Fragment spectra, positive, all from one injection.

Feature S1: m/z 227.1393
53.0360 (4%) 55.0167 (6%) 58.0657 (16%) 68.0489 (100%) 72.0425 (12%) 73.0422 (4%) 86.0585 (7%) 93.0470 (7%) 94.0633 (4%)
Tentatively cyclo(L-Leu-L-4-Hyp), CC(C)CC1NC(=O)C2CC(O)CN2C1=O or a related isomer (C11H18N2O3, [M+H]+). Likely class: Carboxylic acids and derivatives. (p = 0.61). Eluted at 58 s.
Peak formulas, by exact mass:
  m/z 55.0167 C3H3O+
  m/z 58.0657 C3H8N+
  m/z 68.0489 C4H6N+
  m/z 72.0425 C3H6NO+
  m/z 86.0585 C4H8NO+
Structure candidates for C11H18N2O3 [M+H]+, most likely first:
  cyclo(L-Leu-L-4-Hyp), CC(C)CC1NC(=O)C2CC(O)CN2C1=O: 0.22
  CC(C)CC1NC(=O)C2C(O)CCN2C1=O: 0.06
  CCC(C)C1NC(=O)C2CC(O)CN2C1=O: 0.04
  CCC(C)C1NC(=O)C2C(O)CCN2C1=O: 0.04
  other: 0.64

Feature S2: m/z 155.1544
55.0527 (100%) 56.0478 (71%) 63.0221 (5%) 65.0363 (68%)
Tentative composition C9H19N2+. (p = 0.66). Eluted at 58 s.
Peak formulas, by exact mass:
  m/z 55.0527 C4H7+
  m/z 56.0478 C3H6N+
  m/z 63.0221 C5H3+
Structure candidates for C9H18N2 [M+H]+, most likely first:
  2-[5-(aziridin-2-yl)pentyl]aziridine, C(CCC1CN1)CCC1CN1: 0.37
  2-N,2-N-dimethylspiro[3.3]heptane-2,6-diamine, CN(C)C1CC2(CC(N)C2)C1: 0.03
  other: 0.60

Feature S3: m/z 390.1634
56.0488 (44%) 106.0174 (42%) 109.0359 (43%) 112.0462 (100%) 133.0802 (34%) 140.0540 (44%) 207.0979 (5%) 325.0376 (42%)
Likely formula C17H25N3O6 ([M+Na]+, ion C17H25N3NaO6+). This ion alone may not settle the call. (p = 0.70). Eluted at 59 s.
Peak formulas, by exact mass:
  m/z 56.0488 C3H6N+
  m/z 109.0359 C3H6N2NaO+
  m/z 140.0540 C3H10NO5+

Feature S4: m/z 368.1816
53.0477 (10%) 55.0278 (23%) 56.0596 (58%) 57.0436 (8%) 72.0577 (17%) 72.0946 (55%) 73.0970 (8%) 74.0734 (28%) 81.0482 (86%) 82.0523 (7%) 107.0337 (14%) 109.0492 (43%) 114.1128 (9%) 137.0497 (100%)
Tentative composition C17H26N3O6+. This scan alone may not settle the call. Some main peaks are unassigned, so the spectrum may be mixed. Eluted at 61 s.

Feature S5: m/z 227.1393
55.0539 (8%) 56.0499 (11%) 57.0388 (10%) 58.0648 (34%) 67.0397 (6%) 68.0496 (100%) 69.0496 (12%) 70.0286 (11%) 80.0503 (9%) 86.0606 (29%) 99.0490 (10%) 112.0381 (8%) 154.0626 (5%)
Tentatively cyclo(L-Leu-L-4-Hyp), CC(C)CC1NC(=O)C2CC(O)CN2C1=O or a related isomer (C11H18N2O3, [M+H]+). Likely class: Carboxylic acids and derivatives. (p = 0.61). Eluted at 58 s.
Peak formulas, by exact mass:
  m/z 55.0539 C4H7+
  m/z 56.0499 C3H6N+
  m/z 58.0648 C3H8N+
  m/z 68.0496 C4H6N+
  m/z 70.0286 C3H4NO+
  m/z 80.0503 C5H6N+
  m/z 86.0606 C4H8NO+
  m/z 112.0381 C5H6NO2+
Structure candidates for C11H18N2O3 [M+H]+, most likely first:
  cyclo(L-Leu-L-4-Hyp), CC(C)CC1NC(=O)C2CC(O)CN2C1=O: 0.22
  CC(C)CC1NC(=O)C2C(O)CCN2C1=O: 0.06
  CCC(C)C1NC(=O)C2CC(O)CN2C1=O: 0.04
  CCC(C)C1NC(=O)C2C(O)CCN2C1=O: 0.04
  other: 0.64

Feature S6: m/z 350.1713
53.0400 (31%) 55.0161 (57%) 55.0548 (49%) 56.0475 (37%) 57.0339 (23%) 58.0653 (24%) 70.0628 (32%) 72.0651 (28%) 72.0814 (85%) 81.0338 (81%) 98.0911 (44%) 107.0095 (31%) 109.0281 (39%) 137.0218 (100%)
Tentative composition C17H24N3O5+. This ion alone may not settle the call. (p = 0.62). Eluted at 56 s.
Peak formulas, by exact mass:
  m/z 53.0400 C4H5+
  m/z 55.0548 C4H7+
  m/z 57.0339 C3H5O+
  m/z 58.0653 C3H8N+
  m/z 72.0814 C4H10N+
  m/z 81.0338 C5H5O+
  m/z 109.0281 C6H5O2+
  m/z 137.0218 C7H5O3+

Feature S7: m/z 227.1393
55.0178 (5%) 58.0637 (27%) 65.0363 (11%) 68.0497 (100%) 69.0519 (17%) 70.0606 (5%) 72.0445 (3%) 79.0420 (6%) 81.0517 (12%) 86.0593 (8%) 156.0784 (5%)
Tentatively cyclo(L-Leu-L-4-Hyp), CC(C)CC1NC(=O)C2CC(O)CN2C1=O or a related isomer (C11H18N2O3, [M+H]+). Likely class: Carboxylic acids and derivatives. (p = 0.61). Eluted at 56 s.
Peak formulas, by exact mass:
  m/z 55.0178 C3H3O+
  m/z 58.0637 C3H8N+
  m/z 68.0497 C4H6N+
  m/z 86.0593 C4H8NO+
Structure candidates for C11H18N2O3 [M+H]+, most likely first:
  cyclo(L-Leu-L-4-Hyp), CC(C)CC1NC(=O)C2CC(O)CN2C1=O: 0.22
  CC(C)CC1NC(=O)C2C(O)CCN2C1=O: 0.06
  CCC(C)C1NC(=O)C2CC(O)CN2C1=O: 0.04
  CCC(C)C1NC(=O)C2C(O)CCN2C1=O: 0.04
  other: 0.64

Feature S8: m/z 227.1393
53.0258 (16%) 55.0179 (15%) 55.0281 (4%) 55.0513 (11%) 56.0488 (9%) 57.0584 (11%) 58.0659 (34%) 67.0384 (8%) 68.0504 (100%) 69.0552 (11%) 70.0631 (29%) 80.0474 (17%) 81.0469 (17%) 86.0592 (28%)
Tentatively cyclo(L-Leu-L-4-Hyp), CC(C)CC1NC(=O)C2CC(O)CN2C1=O or a related isomer (C11H18N2O3, [M+H]+). Likely class: Carboxylic acids and derivatives. (p = 0.60). Eluted at 57 s.
Peak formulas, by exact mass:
  m/z 55.0179 C3H3O+
  m/z 56.0488 C3H6N+
  m/z 58.0659 C3H8N+
  m/z 68.0504 C4H6N+
  m/z 86.0592 C4H8NO+
Structure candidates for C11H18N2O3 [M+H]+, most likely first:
  cyclo(L-Leu-L-4-Hyp), CC(C)CC1NC(=O)C2CC(O)CN2C1=O: 0.22
  CC(C)CC1NC(=O)C2C(O)CCN2C1=O: 0.06
  CCC(C)C1NC(=O)C2CC(O)CN2C1=O: 0.04
  CCC(C)C1NC(=O)C2C(O)CCN2C1=O: 0.04
  other: 0.64

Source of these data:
Species: Antarctic bacteria
Mass spectrometer: Agilent QTOF
Preparation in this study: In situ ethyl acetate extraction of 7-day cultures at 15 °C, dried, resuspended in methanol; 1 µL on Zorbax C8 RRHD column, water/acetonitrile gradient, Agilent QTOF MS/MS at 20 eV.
Sample metadata: medium: CGA; treatment: lipopolysaccharide (LPS)
Data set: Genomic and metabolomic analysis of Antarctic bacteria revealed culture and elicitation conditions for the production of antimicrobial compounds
Keywords: Metabolome, Antarctic, Bacteria
